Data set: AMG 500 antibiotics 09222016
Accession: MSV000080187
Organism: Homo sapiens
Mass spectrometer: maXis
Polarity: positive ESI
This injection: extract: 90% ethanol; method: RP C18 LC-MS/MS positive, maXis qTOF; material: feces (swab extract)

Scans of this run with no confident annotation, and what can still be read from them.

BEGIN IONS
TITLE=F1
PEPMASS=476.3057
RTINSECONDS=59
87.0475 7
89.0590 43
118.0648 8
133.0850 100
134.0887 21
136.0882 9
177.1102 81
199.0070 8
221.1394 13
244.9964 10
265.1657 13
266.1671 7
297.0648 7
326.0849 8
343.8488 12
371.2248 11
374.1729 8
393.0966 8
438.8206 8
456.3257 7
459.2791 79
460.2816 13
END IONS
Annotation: Likely decaethylene glycol, OCCOCCOCCOCCOCCOCCOCCOCCOCCOCCO (C20H42O11, [M+NH4]+). Class: Organooxygen compounds. Confidence 0.83.
Chance of each structure for C20H42O11 [M+NH4]+: decaethylene glycol, OCCOCCOCCOCCOCCOCCOCCOCCOCCOCCO: 0.83 | other: 0.17
Assigned peaks: 459.2791 C20H43O11+ loss of NH3 | 371.2248 C16H35O9+ from *OCCOCCOCCOCCOCCOCCOCCOCCO | 221.1394 C13H19NO2+• | 199.0070 C4H7O9+ | 133.0850 C6H13O3+ from *CCOCCOCCO | 89.0590 C4H9O2+ from *CCOCCO

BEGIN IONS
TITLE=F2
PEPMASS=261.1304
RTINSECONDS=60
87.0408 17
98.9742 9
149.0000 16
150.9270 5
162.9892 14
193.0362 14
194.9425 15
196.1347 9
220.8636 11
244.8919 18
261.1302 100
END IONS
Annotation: Tentative composition C10H22NaO6+. Another ion of the same compound would help confirm this.

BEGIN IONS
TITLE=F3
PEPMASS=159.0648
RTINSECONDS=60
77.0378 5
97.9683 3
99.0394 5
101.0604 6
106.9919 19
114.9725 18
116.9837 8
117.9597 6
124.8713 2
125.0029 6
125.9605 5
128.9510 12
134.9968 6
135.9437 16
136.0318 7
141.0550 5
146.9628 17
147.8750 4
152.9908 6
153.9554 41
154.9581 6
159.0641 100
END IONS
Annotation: Likely formula C7H10O4 ([M+H]+, ion C7H11O4+). Some main peaks are unassigned, so the spectrum may be mixed.
